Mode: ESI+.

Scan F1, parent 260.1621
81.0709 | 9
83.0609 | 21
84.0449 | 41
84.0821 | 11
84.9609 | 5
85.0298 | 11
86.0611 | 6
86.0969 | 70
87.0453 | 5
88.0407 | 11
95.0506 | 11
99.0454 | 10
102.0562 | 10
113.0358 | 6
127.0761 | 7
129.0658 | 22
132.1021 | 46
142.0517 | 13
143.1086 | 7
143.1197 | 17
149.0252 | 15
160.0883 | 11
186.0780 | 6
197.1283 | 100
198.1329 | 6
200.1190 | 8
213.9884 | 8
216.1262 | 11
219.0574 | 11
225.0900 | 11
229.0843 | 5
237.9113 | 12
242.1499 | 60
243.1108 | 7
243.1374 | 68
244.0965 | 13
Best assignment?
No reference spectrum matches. No confident formula. Fragments with one fitting formula: 132.1021 C6H14NO2+, 129.0658 C5H9N2O2+, 127.0761 C7H11O2+, 86.0969 C5H12N+, 84.0449 C4H6NO+, 83.0609 C4H7N2+. Often a marker: 86.0969 (leucine or isoleucine immonium), 84.0449 (glutamate or glutamine fragment); isomers are possible. It comes off at 0.7 min.

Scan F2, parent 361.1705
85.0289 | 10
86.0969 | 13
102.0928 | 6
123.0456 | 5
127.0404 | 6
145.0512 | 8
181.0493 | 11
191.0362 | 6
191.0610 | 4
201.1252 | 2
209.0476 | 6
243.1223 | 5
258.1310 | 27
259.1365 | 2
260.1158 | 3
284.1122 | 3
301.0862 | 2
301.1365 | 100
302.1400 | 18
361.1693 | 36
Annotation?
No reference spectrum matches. No confident formula. Fragments with one fitting formula: 86.0969 C5H12N+, 85.0289 C4H5O2+. It comes off at 0.7 min.

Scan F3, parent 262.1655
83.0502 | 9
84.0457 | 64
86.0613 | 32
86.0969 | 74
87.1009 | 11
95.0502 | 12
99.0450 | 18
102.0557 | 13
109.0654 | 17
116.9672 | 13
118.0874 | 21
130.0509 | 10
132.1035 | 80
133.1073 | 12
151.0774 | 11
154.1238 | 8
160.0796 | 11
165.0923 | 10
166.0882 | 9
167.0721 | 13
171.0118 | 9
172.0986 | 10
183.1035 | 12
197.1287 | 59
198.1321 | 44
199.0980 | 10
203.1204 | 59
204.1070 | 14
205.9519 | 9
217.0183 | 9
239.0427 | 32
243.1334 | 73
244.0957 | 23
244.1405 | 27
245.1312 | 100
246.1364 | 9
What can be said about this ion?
Ion formula probably C12H24NO5+. A better scan would help confirm this. It comes off at 0.8 min.

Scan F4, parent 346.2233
81.0710 | 6
84.0820 | 4
102.0917 | 100 [C5H12NO+]
103.0960 | 5
123.1170 | 17 [C9H15+]
124.1214 | 4
128.1084 | 4
145.0501 | 3
151.0772 | 4
346.2220 | 55 [C17H32NO6+ (precursor)]
Annotation?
Ion formula probably C17H32NO6+. The call may need more than this one scan. Estimated probability 0.52. It comes off at 1.2 min.

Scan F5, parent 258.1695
81.0703 | 3
85.0288 | 3
95.0494 | 4
95.0858 | 2
97.0289 | 3
97.0655 | 3
99.0444 | 4 [C5H7O2+]
99.0810 | 3
102.0915 | 2
109.0650 | 4 [C7H9O+]
123.0805 | 2
125.0595 | 3
129.0545 | 4
135.0805 | 2
139.0395 | 3
139.0752 | 7 [C8H11O2+]
141.0910 | 3
153.0542 | 4
156.1382 | 100 [C9H18NO+]
157.1421 | 4
167.0701 | 14
170.0576 | 4
183.0996 | 3
185.0806 | 5 [C9H13O4+ loss of C4H11N]
195.1017 | 3
196.1331 | 9 [C11H18NO2+ loss of C2H6O2]
198.1491 | 3
211.0543 | 2
216.1588 | 3
223.0961 | 3
225.1107 | 3
234.9896 | 3
241.0363 | 3
241.1067 | 4
242.1376 | 4
258.1702 | 3 [C13H24NO4+ (precursor)]
Which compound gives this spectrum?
Ion formula probably C13H24NO4+. Estimated probability 0.77. It comes off at 1.7 min.

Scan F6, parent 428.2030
86.0969 | 9 [C5H12N+]
87.0445 | 4 [C4H7O2+]
89.0601 | 10 [C4H9O2+]
103.0392 | 13 [C4H7O3+]
111.0442 | 3
124.9999 | 4 [C2H6O4P+]
133.0858 | 7
175.0753 | 2
184.0731 | 100 [C5H15NO4P+]
185.0766 | 7
193.0856 | 4 [C11H13O3+]
265.1429 | 16 [C15H21O4+]
266.1462 | 8
428.2025 | 4 [C17H35NO9P+ (precursor)]
Best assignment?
Tentatively the lipid LPC 9:1;O2 (C17H34NO9P, [M+H]+). Estimated probability 0.61. It comes off at 2.2 min.

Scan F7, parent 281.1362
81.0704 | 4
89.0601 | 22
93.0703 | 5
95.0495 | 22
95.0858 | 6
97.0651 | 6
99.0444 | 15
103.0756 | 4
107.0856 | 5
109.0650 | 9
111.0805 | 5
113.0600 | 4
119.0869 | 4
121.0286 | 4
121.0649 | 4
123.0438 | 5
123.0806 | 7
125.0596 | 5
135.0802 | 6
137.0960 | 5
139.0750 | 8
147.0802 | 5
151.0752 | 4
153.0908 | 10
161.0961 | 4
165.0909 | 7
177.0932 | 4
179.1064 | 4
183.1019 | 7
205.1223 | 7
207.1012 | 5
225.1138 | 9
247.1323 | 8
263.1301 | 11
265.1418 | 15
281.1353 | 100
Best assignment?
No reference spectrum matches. No confident formula. Fragments with one fitting formula: 125.0596 C7H9O2+, 123.0806 C8H11O+, 113.0600 C6H9O2+, 111.0805 C7H11O+, 109.0650 C7H9O+, 107.0856 C8H11+, 103.0756 C5H11O2+, 99.0444 C5H7O2+, 97.0651 C6H9O+, 95.0858 C7H11+, 95.0495 C6H7O+, 93.0703 C7H9+, 89.0601 C4H9O2+, 81.0704 C6H9+. Often a marker: 89.0601 (polyethylene glycol unit); isomers are possible. It comes off at 2.3 min.

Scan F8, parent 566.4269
89.0609 | 2
96.0811 | 9 [C6H10N+]
113.1074 | 4 [C6H13N2+]
114.0915 | 38 [C6H12NO+]
115.0763 | 1
115.0961 | 2
133.0869 | 1
137.0612 | 2
151.0406 | 2
167.0701 | 4 [C9H11O3+]
181.0492 | 5 [C9H9O4+]
208.1833 | 2
209.1645 | 30 [C12H21N2O+]
210.1707 | 5
226.1909 | 9 [C12H24N3O+]
227.1782 | 4
227.1965 | 1
228.1592 | 14 [C12H22NO3+]
229.1649 | 1
233.0841 | 2
267.1565 | 4 [C13H21N3O3+•]
321.2697 | 3
322.2480 | 23 [C18H32N3O2+]
323.1508 | 2
323.2535 | 5
339.2749 | 7 [C18H35N4O2+]
340.2668 | 2
341.2490 | 5
435.3323 | 18 [C24H43N4O3+]
436.3347 | 7
452.3660 | 2
453.3520 | 5
548.4160 | 37 [C30H54N5O4+ loss of H2O]
549.4191 | 17
550.4314 | 2
566.4266 | 100 [C30H56N5O5+ (precursor)]
Best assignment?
[M+H]+ of C30H55N5O5; best candidate, uncertain: O=C1CCCCCNC(=O)CCCCCNC(=O)CCCCCNC(=O)CCCCCNC(=O)CCCCCN1. Estimated probability 0.56. It comes off at 2.6 min.
Candidates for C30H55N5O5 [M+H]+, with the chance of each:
  O=C1CCCCCNC(=O)CCCCCNC(=O)CCCCCNC(=O)CCCCCNC(=O)CCCCCN1 (0.56)
  other (0.44)

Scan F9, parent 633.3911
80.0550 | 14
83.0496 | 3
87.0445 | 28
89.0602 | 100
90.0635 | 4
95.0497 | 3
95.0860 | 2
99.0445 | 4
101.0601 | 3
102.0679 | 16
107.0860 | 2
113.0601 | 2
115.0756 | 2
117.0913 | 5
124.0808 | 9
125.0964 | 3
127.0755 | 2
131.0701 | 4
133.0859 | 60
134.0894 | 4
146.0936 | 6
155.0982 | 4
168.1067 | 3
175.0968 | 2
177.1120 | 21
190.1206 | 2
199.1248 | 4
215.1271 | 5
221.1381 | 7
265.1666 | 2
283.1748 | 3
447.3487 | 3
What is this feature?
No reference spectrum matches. No confident formula. Fragments with one fitting formula: 89.0602 C4H9O2+, 87.0445 C4H7O2+. Often a marker: 89.0602 (polyethylene glycol unit); isomers are possible. It comes off at 3.7 min.

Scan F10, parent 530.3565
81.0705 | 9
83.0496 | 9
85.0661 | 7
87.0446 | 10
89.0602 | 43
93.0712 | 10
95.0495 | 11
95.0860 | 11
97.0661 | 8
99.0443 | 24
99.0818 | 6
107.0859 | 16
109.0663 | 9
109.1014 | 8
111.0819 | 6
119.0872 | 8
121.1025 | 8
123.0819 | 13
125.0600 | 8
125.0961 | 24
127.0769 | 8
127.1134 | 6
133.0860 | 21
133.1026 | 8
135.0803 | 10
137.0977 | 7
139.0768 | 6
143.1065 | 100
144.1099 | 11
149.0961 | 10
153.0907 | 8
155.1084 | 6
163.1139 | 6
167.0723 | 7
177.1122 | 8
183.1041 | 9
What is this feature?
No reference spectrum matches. No confident formula. Fragments with one fitting formula: 149.0961 C10H13O+, 125.0961 C8H13O+, 125.0600 C7H9O2+, 109.1014 C8H13+, 107.0859 C8H11+, 99.0443 C5H7O2+, 95.0860 C7H11+, 95.0495 C6H7O+, 89.0602 C4H9O2+, 87.0446 C4H7O2+, 83.0496 C5H7O+, 81.0705 C6H9+. Often a marker: 89.0602 (polyethylene glycol unit); isomers are possible. It comes off at 3.9 min.

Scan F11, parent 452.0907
81.0705 | 7 [C6H9+]
89.0611 | 6
93.0702 | 7 [C7H9+]
95.0505 | 5
95.0860 | 9
97.0654 | 5 [C6H9O+]
99.0455 | 5
107.0858 | 9 [C8H11+]
109.0649 | 5 [C7H9O+]
109.1027 | 7
119.0857 | 6 [C9H11+]
121.1013 | 5
123.0820 | 6
125.0961 | 8
133.1028 | 5
137.0596 | 7 [C8H9O2+]
145.1011 | 5
149.0965 | 6
153.0932 | 4
159.1169 | 4
165.0913 | 5
311.0862 | 7 [C17H15N2O2S+]
313.1021 | 5
328.1075 | 100 [C20H14N3O2+]
329.1115 | 26
356.0481 | 21
357.0504 | 5
370.1181 | 58 [C22H16N3O3+ loss of H2O3S]
371.1212 | 19
374.0592 | 11 [C20H12N3O3S+ loss of C2H6O3]
385.1046 | 6
402.1076 | 8 [C22H16N3O5+ loss of H2OS]
410.0800 | 64 [C20H16N3O5S+ loss of C2H2O]
411.0830 | 19
434.0802 | 4 [C22H16N3O5S+ loss of H2O]
452.0928 | 6 [C22H18N3O6S+ (precursor)]
Best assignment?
[M+H]+ of C22H17N3O6S; a weak lead is CC(=O)Nc1ccc(Nc2cc(S(=O)(=O)O)c(N)c3c2C(=O)c2ccccc2C3=O)cc1 or something close to it. Estimated probability 0.50. It comes off at 4.2 min.
Candidates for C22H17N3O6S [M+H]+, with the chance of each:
  CC(=O)Nc1ccc(Nc2cc(S(=O)(=O)O)c(N)c3c2C(=O)c2ccccc2C3=O)cc1 (0.18)
  CC(=O)Nc1cccc(Nc2cc(S(=O)(=O)O)c(N)c3c2C(=O)c2ccccc2C3=O)c1 (0.14)
  other (0.68)

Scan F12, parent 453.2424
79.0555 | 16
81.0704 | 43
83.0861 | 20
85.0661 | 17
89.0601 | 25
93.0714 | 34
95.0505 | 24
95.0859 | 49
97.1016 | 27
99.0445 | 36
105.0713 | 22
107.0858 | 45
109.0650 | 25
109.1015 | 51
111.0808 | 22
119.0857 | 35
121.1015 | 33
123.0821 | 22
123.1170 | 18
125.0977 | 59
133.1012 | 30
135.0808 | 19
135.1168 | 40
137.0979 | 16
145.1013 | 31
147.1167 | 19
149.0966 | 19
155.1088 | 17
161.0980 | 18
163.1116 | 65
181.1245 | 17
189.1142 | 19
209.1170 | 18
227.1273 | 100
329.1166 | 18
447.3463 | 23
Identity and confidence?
Possibly a dimer of the ion at 227.1273. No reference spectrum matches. No confident formula. Fragments with one fitting formula: 149.0966 C10H13O+, 147.1167 C11H15+, 145.1013 C11H13+, 135.1168 C10H15+, 135.0808 C9H11O+, 123.1170 C9H15+, 121.1015 C9H13+, 119.0857 C9H11+, 111.0808 C7H11O+, 109.1015 C8H13+, 109.0650 C7H9O+, 107.0858 C8H11+, 99.0445 C5H7O2+, 97.1016 C7H13+, 95.0859 C7H11+, 89.0601 C4H9O2+, 83.0861 C6H11+, 81.0704 C6H9+. Often a marker: 89.0601 (polyethylene glycol unit); isomers are possible. It comes off at 4.5 min.

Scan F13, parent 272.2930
81.0704 | 1 [C6H9+]
83.0869 | 1
86.0969 | 6 [C5H12N+]
93.0711 | 1
95.0869 | 2
104.1073 | 3 [C5H14NO+]
107.0869 | 1
109.1028 | 1
121.1025 | 1
145.1026 | 1
212.2403 | 1
214.2528 | 4 [C14H32N+ loss of C3H6O]
215.2593 | 1
230.2154 | 1
230.2476 | 31 [C14H32NO+ loss of C3H6]
231.2509 | 27
232.2538 | 3
240.2357 | 1
255.2172 | 1
272.2943 | 100 [C17H38NO+ (precursor)]
Annotation?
Ion formula probably C17H38NO+. A better scan would help confirm this. Estimated probability 0.73. It comes off at 4.8 min.

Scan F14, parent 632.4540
81.0704 | 5 [C6H9+]
83.0860 | 6 [C6H11+]
87.0446 | 11 [C4H7O2+]
89.0602 | 100 [C4H9O2+]
90.0635 | 5
93.0712 | 5
95.0860 | 5 [C7H11+]
97.1016 | 11 [C7H13+]
107.0870 | 7
109.1014 | 4 [C8H13+]
111.0808 | 4
117.0925 | 7
121.1013 | 4 [C9H13+]
125.0962 | 19 [C8H13O+]
131.0703 | 3
133.0859 | 53
135.0805 | 4 [C9H11O+]
149.0959 | 4
153.0908 | 4 [C9H13O2+]
157.1587 | 3
163.1116 | 3
171.1017 | 5 [C9H15O3+]
175.0987 | 4
177.1120 | 18 [C8H17O4+]
189.1120 | 19 [C9H17O4+]
201.1846 | 7 [C12H25O2+]
213.1151 | 4
227.1274 | 24 [C12H19O4+]
245.1422 | 6
245.2107 | 4
411.2388 | 5
415.2324 | 3
429.2483 | 8
447.3553 | 4
581.3295 | 4
599.3423 | 6
Which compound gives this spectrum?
[M+NH4]+ of C30H62O12; a weak lead is CCCCCCCCOCCOCCOCCOCCOCCOCCOCCOCCOCCOCCOCCO or something close to it. Estimated probability 0.51. It comes off at 4.8 min.
Candidates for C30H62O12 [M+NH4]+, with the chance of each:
  CCCCCCCCOCCOCCOCCOCCOCCOCCOCCOCCOCCOCCOCCO (0.37)
  other (0.63)

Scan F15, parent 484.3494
81.0704 | 3
87.0445 | 2
89.0602 | 13 [C4H9O2+]
93.0703 | 3
95.0859 | 3
107.0858 | 3
109.1014 | 3
125.0977 | 3
133.0859 | 8
177.1143 | 2
185.1535 | 100 [C11H21O2+]
186.1568 | 14
467.3175 | 3
Annotation?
[M+NH4]+ of C23H46O9; best candidate, uncertain: CCCCCCCCC(=O)OCCOCCOCCOCCOCCOCCOCCO. Estimated probability 0.62. It comes off at 4.9 min.
Candidates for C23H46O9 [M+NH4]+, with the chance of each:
  CCCCCCCCC(=O)OCCOCCOCCOCCOCCOCCOCCO (0.62)
  other (0.38)

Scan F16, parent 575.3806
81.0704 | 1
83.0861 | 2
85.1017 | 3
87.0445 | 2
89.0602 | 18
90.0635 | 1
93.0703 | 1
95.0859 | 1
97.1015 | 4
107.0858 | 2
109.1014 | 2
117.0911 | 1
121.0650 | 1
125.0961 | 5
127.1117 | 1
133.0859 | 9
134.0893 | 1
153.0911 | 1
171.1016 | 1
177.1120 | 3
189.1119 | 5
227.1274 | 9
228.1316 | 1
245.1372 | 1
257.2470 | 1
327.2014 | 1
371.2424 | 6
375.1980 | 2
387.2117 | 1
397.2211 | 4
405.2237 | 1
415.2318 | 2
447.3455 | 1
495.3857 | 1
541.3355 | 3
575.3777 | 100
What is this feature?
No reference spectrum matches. Ranked ion formulas (unconfirmed): C30H55O10+, score 0.29. Fragments with one fitting formula: 171.1016 C9H15O3+, 127.1117 C8H15O+, 125.0961 C8H13O+, 121.0650 C8H9O+, 117.0911 C6H13O2+, 109.1014 C8H13+, 107.0858 C8H11+, 97.1015 C7H13+, 95.0859 C7H11+, 93.0703 C7H9+, 89.0602 C4H9O2+, 87.0445 C4H7O2+, 85.1017 C6H13+, 83.0861 C6H11+, 81.0704 C6H9+. Often a marker: 89.0602 (polyethylene glycol unit); isomers are possible. It comes off at 5.4 min.

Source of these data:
Source given for the study: environmental samples
Instrument: Q Exactive
Setting: roommates apartment
Extract: 50% ethanol swab
Material: surface swab
Study: MS Human Habitat Group 4
